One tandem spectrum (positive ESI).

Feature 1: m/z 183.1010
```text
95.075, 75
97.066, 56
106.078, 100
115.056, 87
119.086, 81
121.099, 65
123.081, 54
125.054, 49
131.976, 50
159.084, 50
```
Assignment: Ion formula C10H15O3+; adduct and structure open. Observed at 2.8 min.

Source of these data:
Organism: Atta texana
Acquired on: maXis
Sample: extract: dichloromethane-methanol (2:1); method: C18 reversed phase LC, maXis Q-TOF, ESI positive; material: fungus garden; setting: fungus garden layer C
Dataset: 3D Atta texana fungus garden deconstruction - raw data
